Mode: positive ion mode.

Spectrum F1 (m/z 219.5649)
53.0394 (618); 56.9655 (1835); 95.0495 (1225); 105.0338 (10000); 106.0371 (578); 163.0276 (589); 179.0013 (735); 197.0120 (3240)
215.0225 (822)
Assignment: No formula scored well. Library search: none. RT 359 s.

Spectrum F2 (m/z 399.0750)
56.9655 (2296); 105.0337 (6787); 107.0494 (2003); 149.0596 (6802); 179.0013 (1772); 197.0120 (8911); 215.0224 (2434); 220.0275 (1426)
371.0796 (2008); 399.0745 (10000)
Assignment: Precursor loses CO to 371.0796. By mass alone: 107.0494 C7H7O+. No formula scored well. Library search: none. RT 354 s.

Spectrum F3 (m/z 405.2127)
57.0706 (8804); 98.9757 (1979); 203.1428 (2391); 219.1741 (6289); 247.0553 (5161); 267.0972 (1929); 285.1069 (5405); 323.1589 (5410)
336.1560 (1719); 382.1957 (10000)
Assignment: By mass alone: 57.0706 C4H9+. No formula scored well. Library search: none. RT 365 s.

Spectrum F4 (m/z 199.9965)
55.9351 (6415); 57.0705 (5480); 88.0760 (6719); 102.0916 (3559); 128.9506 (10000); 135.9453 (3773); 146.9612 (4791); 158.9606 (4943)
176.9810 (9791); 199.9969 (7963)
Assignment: Reads as inorganic or metal-containing ion. RT 367 s.

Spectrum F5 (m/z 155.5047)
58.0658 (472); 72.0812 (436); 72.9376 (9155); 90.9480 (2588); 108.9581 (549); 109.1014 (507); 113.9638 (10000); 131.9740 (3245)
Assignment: Reads as inorganic or metal-containing ion. RT 379 s.

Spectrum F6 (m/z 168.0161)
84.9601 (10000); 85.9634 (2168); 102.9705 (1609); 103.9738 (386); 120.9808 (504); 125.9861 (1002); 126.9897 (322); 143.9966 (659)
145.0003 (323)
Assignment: Reads as inorganic or metal-containing ion. RT 381 s.

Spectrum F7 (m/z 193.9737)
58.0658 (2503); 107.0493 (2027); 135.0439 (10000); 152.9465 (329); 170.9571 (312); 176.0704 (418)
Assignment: No formula scored well. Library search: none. RT 373 s.

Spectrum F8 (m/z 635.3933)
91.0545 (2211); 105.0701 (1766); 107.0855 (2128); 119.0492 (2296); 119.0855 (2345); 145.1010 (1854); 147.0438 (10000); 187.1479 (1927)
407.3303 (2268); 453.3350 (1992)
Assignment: Tentatively 3-O-Coumaroylarjunolic acid, CC1(C)CCC2(C(=O)O)CCC3(C)C(=CCC4C5(C)CC(O)C(OC(=O)C=Cc6ccc(O)cc6)C(C)(CO)C5CCC43C)C2C1 or a related isomer (C39H54O7, [M+H]+). Class: Prenol lipids. RT 392 s.
Chance of each structure for C39H54O7 [M+H]+: 3-O-trans-p-coumaroyltormentic acid, CC1CCC2(C(=O)O)CCC3(C)C(=CCC4C5(C)CC(O)C(OC(=O)C=Cc6ccc(O)cc6)C(C)(C)C5CCC43C)C2C1(C)O 0.17 | 3-O-Coumaroylarjunolic acid, CC1(C)CCC2(C(=O)O)CCC3(C)C(=CCC4C5(C)CC(O)C(OC(=O)C=Cc6ccc(O)cc6)C(C)(CO)C5CCC43C)C2C1 0.04 | CC1(C)CCC2(C(=O)O)CCC3(C)C(=CCC4C5(C)CC(O)C(O)C(C)(COC(=O)C=Cc6ccc(O)cc6)C5CCC43C)C2C1 0.04 | 3-O-Coumaroylasiatic acid, CC1CCC2(C(=O)O)CCC3(C)C(=CCC4C5(C)CC(O)C(OC(=O)C=Cc6ccc(O)cc6)C(C)(CO)C5CCC43C)C2C1C 0.03 | other 0.72

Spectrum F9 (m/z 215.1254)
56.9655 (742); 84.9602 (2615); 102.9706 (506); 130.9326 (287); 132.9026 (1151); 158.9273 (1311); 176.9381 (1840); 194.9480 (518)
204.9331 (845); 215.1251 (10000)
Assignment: Reads as inorganic or metal-containing ion. RT 358 s.

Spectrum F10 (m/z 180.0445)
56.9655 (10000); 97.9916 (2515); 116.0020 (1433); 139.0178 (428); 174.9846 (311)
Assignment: Likely calcium adduct ion: CaC6H10N3O+. RT 355 s.

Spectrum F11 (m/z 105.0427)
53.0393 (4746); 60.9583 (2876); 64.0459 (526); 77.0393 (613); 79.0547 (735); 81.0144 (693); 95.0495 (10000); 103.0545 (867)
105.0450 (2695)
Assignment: By mass alone: 53.0393 C4H5+. No formula scored well. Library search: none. RT 363 s.

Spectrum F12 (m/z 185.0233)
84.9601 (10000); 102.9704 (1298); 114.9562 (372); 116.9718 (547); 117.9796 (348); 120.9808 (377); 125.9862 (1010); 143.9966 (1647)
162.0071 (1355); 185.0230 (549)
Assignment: Likely calcium adduct ion: CaC5H9N2O3+. RT 372 s.

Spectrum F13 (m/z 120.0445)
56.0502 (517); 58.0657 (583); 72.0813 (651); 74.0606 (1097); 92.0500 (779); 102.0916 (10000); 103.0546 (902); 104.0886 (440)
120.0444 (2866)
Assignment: Tentative composition C7H6NO+. This spectrum alone may not be enough to confirm it. RT 372 s.

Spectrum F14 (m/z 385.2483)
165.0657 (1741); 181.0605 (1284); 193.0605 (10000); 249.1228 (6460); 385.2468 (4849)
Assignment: Ranked ion formulas (unconfirmed): C23H33N2O3+, score 0.89. If right, neutral C23H32N2O3, [M+H]+. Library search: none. RT 385 s.

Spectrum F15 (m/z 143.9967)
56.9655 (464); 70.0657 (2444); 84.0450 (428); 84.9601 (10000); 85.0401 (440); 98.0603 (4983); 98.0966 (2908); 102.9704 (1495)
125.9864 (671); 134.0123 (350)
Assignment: Reads as inorganic or metal-containing ion. This scan alone may not settle the call. RT 376 s.

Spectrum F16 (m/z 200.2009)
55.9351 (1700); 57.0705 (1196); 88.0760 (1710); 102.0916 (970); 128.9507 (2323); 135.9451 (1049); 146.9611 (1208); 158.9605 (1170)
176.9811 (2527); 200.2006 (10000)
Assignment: The ion is C12H26NO+. RT 368 s.

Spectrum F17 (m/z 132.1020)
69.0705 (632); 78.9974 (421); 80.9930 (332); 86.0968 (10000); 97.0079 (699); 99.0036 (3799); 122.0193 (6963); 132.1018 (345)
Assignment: Precursor loses CH2O2 to 86.0968. C6H14NO2+; most likely C6H13NO2 as [M+H]+. No structure assigned. Some main peaks are unassigned, so the spectrum may be mixed. RT 359 s.

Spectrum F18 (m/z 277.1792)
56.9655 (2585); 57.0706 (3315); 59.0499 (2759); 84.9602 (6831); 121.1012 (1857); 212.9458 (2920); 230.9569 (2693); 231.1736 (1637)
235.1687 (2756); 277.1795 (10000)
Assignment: Precursor loses C2H2O to 235.1687, CH2O2 to 231.1736. Tentative composition C17H25O3+. RT 353 s.

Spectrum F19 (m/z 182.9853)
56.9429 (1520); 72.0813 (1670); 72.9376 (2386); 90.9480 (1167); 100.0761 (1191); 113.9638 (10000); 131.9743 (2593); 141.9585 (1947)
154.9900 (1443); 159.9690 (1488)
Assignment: Reads as inorganic or metal-containing ion. RT 361 s.

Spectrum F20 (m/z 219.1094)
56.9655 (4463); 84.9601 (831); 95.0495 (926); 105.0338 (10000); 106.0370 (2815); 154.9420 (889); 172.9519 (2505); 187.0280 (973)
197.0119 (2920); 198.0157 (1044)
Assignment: By mass alone: 95.0495 C6H7O+. No formula scored well. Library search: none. RT 362 s.

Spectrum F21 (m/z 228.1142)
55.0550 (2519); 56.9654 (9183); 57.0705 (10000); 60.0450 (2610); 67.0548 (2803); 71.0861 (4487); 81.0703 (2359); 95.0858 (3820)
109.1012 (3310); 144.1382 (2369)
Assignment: By mass alone: 109.1012 C8H13+, 95.0858 C7H11+, 71.0861 C5H11+, 67.0548 C5H7+, 57.0705 C4H9+. No formula scored well. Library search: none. RT 381 s.

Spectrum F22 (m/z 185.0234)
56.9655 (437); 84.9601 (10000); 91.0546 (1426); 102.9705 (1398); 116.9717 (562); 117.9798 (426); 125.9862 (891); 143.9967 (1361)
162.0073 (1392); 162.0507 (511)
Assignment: Likely calcium adduct ion: CaC5H9N2O3+. This scan alone may not settle the call. RT 393 s.

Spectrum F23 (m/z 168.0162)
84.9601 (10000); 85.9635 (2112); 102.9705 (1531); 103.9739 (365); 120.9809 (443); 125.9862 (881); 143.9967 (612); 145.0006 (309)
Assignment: Reads as inorganic or metal-containing ion. RT 355 s.

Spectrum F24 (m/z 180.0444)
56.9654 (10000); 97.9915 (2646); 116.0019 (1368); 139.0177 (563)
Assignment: Likely calcium adduct ion: CaC6H10N3O+. RT 376 s.

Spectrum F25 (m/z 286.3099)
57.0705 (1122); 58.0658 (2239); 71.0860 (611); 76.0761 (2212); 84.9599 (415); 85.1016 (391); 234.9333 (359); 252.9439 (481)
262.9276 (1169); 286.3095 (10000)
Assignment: C18H40NO+; most likely C18H39NO as [M+H]+. No structure assigned. RT 371 s.
Chance of each structure for C18H39NO [M+H]+: 1-(pentadecylamino)propan-2-ol, CCCCCCCCCCCCCCCNCC(C)O 0.07 | 2-[methyl(pentadecyl)amino]ethanol, CCCCCCCCCCCCCCCN(C)CCO 0.04 | other 0.89

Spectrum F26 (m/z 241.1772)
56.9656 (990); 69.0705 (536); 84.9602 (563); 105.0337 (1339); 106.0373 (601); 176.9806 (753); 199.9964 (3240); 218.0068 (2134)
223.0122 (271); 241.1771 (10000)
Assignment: Tentative composition C12H26NaO3+. This spectrum alone may not be enough to confirm it. RT 354 s.

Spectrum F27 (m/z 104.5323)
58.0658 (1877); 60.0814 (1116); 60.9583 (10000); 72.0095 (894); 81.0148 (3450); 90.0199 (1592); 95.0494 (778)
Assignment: No formula scored well. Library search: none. RT 382 s.

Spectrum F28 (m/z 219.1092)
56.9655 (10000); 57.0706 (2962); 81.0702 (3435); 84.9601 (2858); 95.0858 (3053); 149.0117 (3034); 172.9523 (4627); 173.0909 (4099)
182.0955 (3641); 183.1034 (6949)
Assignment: By mass alone: 95.0858 C7H11+, 81.0702 C6H9+, 57.0706 C4H9+. No formula scored well. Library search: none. RT 382 s.

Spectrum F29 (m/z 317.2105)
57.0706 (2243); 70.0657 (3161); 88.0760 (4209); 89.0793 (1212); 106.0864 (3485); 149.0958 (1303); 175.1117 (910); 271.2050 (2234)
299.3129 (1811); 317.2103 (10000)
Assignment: Precursor loses CH2O2 to 271.2050. By mass alone: 106.0864 C4H12NO2+, 88.0760 C4H10NO+, 70.0657 C4H8N+, 57.0706 C4H9+. No formula scored well. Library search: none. RT 374 s.

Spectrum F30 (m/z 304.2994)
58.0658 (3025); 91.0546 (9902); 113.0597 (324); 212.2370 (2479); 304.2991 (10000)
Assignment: Tentatively Benzododecinium, CCCCCCCCCCCC[N+](C)(C)Cc1ccccc1 or a related isomer (C21H38N, [M]+). Class: Benzene and substituted derivatives. RT 378 s.
Chance of each structure for C21H38N [M]+: Benzododecinium, CCCCCCCCCCCC[N+](C)(C)Cc1ccccc1 0.63 | other 0.37

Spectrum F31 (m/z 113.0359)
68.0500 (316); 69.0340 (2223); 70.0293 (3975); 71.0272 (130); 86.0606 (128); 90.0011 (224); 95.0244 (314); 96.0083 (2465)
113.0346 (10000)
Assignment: Precursor loses HNCO to 70.0293. Tentatively Uracil, O=c1cc[nH]c(=O)[nH]1 (C4H4N2O2, [M+H]+). RT 386 s.
Chance of each structure for C4H4N2O2 [M+H]+: Uracil, O=c1cc[nH]c(=O)[nH]1 0.52 | other 0.48

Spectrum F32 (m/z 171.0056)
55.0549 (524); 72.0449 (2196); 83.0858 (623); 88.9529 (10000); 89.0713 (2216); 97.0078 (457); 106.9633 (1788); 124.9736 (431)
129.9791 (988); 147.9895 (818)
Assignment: No formula scored well. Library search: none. RT 379 s.

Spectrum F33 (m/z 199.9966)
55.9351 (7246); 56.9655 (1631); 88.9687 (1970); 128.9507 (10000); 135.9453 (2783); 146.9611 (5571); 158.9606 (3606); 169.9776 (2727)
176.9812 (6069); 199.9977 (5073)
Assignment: Reads as inorganic or metal-containing ion. RT 394 s.

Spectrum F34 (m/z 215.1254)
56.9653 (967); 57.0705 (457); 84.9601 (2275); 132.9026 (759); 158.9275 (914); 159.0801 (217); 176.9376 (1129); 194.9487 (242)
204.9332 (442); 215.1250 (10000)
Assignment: Reads as inorganic or metal-containing ion. This scan alone may not settle the call. RT 380 s.

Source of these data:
Mass spectrometer: Q Exactive Plus
Material: backyard soil
Method: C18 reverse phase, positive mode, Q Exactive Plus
Setting: city: Ladera Ranch
Extract: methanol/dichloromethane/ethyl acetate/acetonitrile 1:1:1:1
State: CA
Dataset: Universtiy of Oklahoma USA soils 2019
Tags: soil, citizen science
